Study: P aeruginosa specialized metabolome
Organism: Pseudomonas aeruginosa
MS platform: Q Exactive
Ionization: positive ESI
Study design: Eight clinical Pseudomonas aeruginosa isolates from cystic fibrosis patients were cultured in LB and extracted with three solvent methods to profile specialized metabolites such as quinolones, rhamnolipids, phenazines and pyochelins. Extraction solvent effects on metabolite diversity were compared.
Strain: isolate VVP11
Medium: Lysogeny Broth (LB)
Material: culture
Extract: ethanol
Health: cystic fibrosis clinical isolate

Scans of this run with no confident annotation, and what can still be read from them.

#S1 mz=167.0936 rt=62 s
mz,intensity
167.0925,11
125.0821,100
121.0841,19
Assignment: Neutral losses: C2H2O to 125.0821. Tentative composition C7H11N4O+. Confidence 0.73.
Candidates for C7H10N4O [M+H]+, with the chance of each: CC(=O)Nc1nc(C)nc(C)n1 (in silico), p=15%; CC(=O)Nc1nnc(C)c(C)n1 (in silico), p=3%; not listed, p=82%

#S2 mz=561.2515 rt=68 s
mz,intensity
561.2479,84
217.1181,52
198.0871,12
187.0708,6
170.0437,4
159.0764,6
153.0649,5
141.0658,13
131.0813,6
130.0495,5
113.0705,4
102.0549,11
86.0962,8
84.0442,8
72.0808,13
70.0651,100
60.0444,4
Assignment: Small ions: 159.0764 C6H11N2O3+, 141.0658 C6H9N2O2+, 131.0813 C5H11N2O2+, 102.0549 C4H8NO2+, 86.0962 C5H12N+, 84.0442 C4H6NO+, 72.0808 C4H10N+, 70.0651 C4H8N+. Commonly read as 70.0651 (proline immonium), though other structures fit. Formula candidates: C22H37N6O11+ (100% of fragment height).

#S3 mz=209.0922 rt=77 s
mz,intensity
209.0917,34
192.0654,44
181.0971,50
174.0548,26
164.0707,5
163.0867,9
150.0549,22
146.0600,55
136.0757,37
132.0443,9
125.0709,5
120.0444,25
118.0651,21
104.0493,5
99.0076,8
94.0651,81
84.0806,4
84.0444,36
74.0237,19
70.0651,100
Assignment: Neutral losses: NH3 to 192.0654, CO to 181.0971, H2O + NH3 to 174.0548. [M+H]+ of C10H12N2O3, probably Kynurenine, Nc1ccccc1C(=O)CC(N)C(=O)O. Confidence 0.82.
Candidates for C10H12N2O3 [M+H]+, with the chance of each: Kynurenine, Nc1ccccc1C(=O)CC(N)C(=O)O, p=82%; not listed, p=18%

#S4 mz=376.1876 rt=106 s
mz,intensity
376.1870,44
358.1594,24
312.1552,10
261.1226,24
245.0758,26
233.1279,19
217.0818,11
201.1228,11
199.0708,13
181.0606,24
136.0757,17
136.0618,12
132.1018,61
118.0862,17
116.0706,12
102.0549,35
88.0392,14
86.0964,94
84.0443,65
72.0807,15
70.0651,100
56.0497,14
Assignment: [M+H]+ of C19H25N3O5; a weak lead is Pro-Tyr-Pro, O=C(NC(Cc1ccc(O)cc1)C(=O)N1CCCC1C(=O)O)C1CCCN1 or something close to it. Confidence 0.51.
Candidates for C19H25N3O5 [M+H]+, with the chance of each: Pro-Tyr-Pro, O=C(NC(Cc1ccc(O)cc1)C(=O)N1CCCC1C(=O)O)C1CCCN1, p=12%; not listed, p=88%

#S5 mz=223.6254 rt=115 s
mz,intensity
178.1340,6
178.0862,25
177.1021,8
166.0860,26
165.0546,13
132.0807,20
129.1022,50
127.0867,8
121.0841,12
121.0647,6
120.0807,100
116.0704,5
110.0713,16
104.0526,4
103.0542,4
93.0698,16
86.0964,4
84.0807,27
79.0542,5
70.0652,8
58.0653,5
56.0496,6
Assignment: Unknown.

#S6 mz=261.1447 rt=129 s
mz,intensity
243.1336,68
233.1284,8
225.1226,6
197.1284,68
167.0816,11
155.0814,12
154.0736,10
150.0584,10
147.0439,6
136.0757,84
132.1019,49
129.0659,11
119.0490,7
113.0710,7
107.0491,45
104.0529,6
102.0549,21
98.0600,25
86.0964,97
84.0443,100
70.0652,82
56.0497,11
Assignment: Neutral losses: H2O to 243.1336, CH2O2 + H2O to 197.1284, C5H7NO3 to 132.1019. [M+H]+ of C11H20N2O5; a weak lead is gamma-Glutamylleucine, CC(C)CC(NC(=O)CCC(N)C(=O)O)C(=O)O or something close to it. Class: Carboxylic acids and derivatives. Confidence 0.65.
Candidates for C11H20N2O5 [M+H]+, with the chance of each: gamma-Glutamylleucine, CC(C)CC(NC(=O)CCC(N)C(=O)O)C(=O)O, p=21%; gamma-Glu-Ile, CCC(C)C(NC(=O)CCC(N)C(=O)O)C(=O)O, p=5%; not listed, p=74%

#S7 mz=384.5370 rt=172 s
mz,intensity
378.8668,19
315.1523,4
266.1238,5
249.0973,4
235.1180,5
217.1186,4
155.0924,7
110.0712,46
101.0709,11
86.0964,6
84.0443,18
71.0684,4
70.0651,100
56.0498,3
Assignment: Small ions: 155.0924 C6H11N4O+, 110.0712 C5H8N3+, 101.0709 C4H9N2O+, 86.0964 C5H12N+, 84.0443 C4H6NO+, 70.0651 C4H8N+. Commonly read as 110.0712 (histidine immonium), 84.0443 (glutamate or glutamine fragment), 70.0651 (proline immonium), though other structures fit.

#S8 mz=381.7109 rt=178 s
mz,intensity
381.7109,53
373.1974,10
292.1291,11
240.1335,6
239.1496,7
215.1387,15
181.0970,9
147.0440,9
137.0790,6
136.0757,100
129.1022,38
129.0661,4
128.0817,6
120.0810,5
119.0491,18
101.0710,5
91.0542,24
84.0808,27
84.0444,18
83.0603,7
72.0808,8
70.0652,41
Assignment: Small ions: 136.0757 C8H10NO+, 129.1022 C6H13N2O+, 91.0542 C7H7+, 84.0808 C5H10N+, 84.0444 C4H6NO+, 83.0603 C4H7N2+, 72.0808 C4H10N+, 70.0652 C4H8N+. Commonly read as 136.0757 (tyrosine immonium), 91.0542 (benzyl or tropylium), 84.0808 (lysine or pipecolate immonium), though other structures fit.

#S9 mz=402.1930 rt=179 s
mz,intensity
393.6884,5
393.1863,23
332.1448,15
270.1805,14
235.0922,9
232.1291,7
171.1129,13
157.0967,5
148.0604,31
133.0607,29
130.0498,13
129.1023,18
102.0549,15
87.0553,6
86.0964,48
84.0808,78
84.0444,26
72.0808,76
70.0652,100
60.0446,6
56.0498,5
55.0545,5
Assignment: Small ions: 148.0604 C5H10NO4+, 129.1023 C6H13N2O+, 102.0549 C4H8NO2+, 86.0964 C5H12N+, 84.0808 C5H10N+, 84.0444 C4H6NO+, 72.0808 C4H10N+, 70.0652 C4H8N+. Commonly read as 86.0964 (leucine or isoleucine immonium), 84.0808 (lysine or pipecolate immonium), 84.0444 (glutamate or glutamine fragment), though other structures fit.

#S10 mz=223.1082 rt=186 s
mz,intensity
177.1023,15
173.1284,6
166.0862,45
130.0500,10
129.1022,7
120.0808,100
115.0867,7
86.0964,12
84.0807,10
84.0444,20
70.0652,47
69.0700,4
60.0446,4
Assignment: Neutral losses: CH2O2 to 177.1023. [M+H]+ of C11H14N2O3; probably Glycyl-phenylalanine, NCC(=O)NC(Cc1ccccc1)C(=O)O or a near isomer. Class: Carboxylic acids and derivatives. Confidence 0.88.
Candidates for C11H14N2O3 [M+H]+, with the chance of each: Glycyl-phenylalanine, NCC(=O)NC(Cc1ccccc1)C(=O)O, p=88%; not listed, p=12%

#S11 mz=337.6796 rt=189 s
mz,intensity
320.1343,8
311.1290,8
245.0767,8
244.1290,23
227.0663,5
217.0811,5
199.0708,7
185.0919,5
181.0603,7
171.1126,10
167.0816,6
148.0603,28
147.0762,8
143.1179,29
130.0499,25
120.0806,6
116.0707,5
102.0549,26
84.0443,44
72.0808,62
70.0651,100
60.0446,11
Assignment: Small ions: 130.0499 C5H8NO3+, 120.0806 C8H10N+, 102.0549 C4H8NO2+, 84.0443 C4H6NO+, 72.0808 C4H10N+, 70.0651 C4H8N+, 60.0446 C2H6NO+. Commonly read as 84.0443 (glutamate or glutamine fragment), 70.0651 (proline immonium), though other structures fit.

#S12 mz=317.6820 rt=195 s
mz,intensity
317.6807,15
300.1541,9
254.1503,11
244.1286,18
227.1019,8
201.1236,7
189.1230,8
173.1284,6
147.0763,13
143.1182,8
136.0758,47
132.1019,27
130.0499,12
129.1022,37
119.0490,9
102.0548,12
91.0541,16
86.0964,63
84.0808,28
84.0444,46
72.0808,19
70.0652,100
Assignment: Small ions: 102.0548 C4H8NO2+, 91.0541 C7H7+, 86.0964 C5H12N+, 84.0808 C5H10N+, 84.0444 C4H6NO+, 72.0808 C4H10N+, 70.0652 C4H8N+. Commonly read as 91.0541 (benzyl or tropylium), 86.0964 (leucine or isoleucine immonium), 84.0808 (lysine or pipecolate immonium), though other structures fit.

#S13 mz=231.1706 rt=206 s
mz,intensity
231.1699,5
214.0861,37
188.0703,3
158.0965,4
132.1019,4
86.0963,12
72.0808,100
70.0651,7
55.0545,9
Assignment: [M+H]+ of C11H22N2O3; a weak lead is ValylIsoleucine, CCC(C)C(NC(=O)C(N)C(C)C)C(=O)O or something close to it. Class: Carboxylic acids and derivatives. A better scan would help confirm this. Confidence 0.51.

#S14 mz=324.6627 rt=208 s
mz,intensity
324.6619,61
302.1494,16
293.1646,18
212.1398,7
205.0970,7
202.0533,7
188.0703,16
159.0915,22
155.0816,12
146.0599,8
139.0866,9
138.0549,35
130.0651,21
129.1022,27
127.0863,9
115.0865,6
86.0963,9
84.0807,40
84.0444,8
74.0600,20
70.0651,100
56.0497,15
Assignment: Small ions: 115.0865 C5H11N2O+, 86.0963 C5H12N+, 84.0807 C5H10N+, 84.0444 C4H6NO+, 74.0600 C3H8NO+, 70.0651 C4H8N+, 56.0497 C3H6N+. Commonly read as 84.0807 (lysine or pipecolate immonium), 70.0651 (proline immonium), though other structures fit.

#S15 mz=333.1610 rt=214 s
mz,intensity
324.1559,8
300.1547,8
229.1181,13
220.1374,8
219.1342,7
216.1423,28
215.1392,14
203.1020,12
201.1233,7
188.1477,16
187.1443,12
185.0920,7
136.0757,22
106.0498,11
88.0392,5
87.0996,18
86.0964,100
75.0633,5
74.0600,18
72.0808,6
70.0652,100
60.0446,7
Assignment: Small ions: 136.0757 C8H10NO+, 106.0498 C3H8NO3+, 86.0964 C5H12N+, 74.0600 C3H8NO+, 72.0808 C4H10N+, 70.0652 C4H8N+, 60.0446 C2H6NO+. Commonly read as 136.0757 (tyrosine immonium), 86.0964 (leucine or isoleucine immonium), 70.0652 (proline immonium), though other structures fit.

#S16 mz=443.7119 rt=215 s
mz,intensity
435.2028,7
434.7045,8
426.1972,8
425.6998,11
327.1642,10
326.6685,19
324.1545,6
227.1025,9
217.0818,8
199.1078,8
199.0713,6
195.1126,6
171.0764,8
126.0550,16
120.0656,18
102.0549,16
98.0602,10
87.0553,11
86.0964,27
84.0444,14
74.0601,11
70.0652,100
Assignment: Neutral losses: H2O to 425.6998. Small ions: 126.0550 C6H8NO2+, 120.0656 C4H10NO3+, 102.0549 C4H8NO2+, 87.0553 C3H7N2O+, 86.0964 C5H12N+, 84.0444 C4H6NO+, 74.0601 C3H8NO+, 70.0652 C4H8N+. Commonly read as 86.0964 (leucine or isoleucine immonium), 70.0652 (proline immonium), though other structures fit.

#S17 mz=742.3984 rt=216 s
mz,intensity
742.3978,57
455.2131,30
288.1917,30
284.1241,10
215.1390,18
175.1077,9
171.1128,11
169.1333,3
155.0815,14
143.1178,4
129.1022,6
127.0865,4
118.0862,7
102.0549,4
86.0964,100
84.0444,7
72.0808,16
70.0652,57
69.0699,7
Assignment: Ion C33H56N7O12+, likely [M+H]+ of C33H55N7O12; structure open. Confidence 0.80.

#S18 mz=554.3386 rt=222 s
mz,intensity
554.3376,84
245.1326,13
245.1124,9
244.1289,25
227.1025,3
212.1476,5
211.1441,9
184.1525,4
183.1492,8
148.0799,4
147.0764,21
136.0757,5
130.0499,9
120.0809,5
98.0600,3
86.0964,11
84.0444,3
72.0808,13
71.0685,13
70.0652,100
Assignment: Ion formula C26H45N6O7+; adduct and structure open. The selected precursor is its M+1 isotope peak. Confidence 0.95.

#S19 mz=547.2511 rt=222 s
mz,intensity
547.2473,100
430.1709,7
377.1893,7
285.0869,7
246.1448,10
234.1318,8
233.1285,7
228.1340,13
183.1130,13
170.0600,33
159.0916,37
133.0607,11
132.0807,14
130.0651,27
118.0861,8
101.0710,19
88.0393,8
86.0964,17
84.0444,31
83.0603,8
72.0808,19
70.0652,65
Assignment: Small ions: 159.0916 C10H11N2+, 132.0807 C9H10N+, 130.0651 C9H8N+, 101.0710 C4H9N2O+, 86.0964 C5H12N+, 84.0444 C4H6NO+, 72.0808 C4H10N+, 70.0652 C4H8N+. Commonly read as 159.0916 (tryptophan immonium), 130.0651 (indole methylene), 84.0444 (glutamate or glutamine fragment), though other structures fit. Formula candidates: C25H35N6O8+ (100% of fragment height). The first would be C25H34N6O8 as [M+H]+.

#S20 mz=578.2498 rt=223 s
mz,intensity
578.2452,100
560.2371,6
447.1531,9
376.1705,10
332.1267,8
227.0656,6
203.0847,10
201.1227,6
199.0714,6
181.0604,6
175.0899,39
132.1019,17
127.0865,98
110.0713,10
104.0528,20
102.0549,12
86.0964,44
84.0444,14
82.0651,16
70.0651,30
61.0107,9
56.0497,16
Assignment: Small ions: 132.1019 C6H14NO2+, 127.0865 C6H11N2O+, 102.0549 C4H8NO2+, 86.0964 C5H12N+, 84.0444 C4H6NO+, 82.0651 C5H8N+, 70.0651 C4H8N+, 56.0497 C3H6N+. Commonly read as 86.0964 (leucine or isoleucine immonium), 70.0651 (proline immonium), though other structures fit. Formula candidates: C23H40N5O10S+ (97% of fragment height).

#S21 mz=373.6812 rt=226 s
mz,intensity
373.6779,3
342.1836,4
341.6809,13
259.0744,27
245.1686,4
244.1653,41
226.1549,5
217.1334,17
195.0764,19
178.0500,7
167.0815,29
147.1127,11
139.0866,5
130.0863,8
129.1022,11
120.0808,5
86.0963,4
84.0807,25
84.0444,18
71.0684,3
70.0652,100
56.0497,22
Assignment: Small ions: 167.0815 C8H11N2O2+, 147.1127 C6H15N2O2+, 130.0863 C6H12NO2+, 129.1022 C6H13N2O+, 84.0807 C5H10N+, 84.0444 C4H6NO+, 70.0652 C4H8N+, 56.0497 C3H6N+. Commonly read as 84.0807 (lysine or pipecolate immonium), 84.0444 (glutamate or glutamine fragment), 70.0652 (proline immonium), though other structures fit.

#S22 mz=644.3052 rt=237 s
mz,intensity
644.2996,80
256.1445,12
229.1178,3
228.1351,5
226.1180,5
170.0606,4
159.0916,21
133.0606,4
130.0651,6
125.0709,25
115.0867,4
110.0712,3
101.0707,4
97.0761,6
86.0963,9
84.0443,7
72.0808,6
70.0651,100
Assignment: Small ions: 159.0916 C10H11N2+, 130.0651 C9H8N+, 125.0709 C6H9N2O+, 97.0761 C5H9N2+, 86.0963 C5H12N+, 84.0443 C4H6NO+, 72.0808 C4H10N+, 70.0651 C4H8N+. Commonly read as 159.0916 (tryptophan immonium), 70.0651 (proline immonium), though other structures fit.
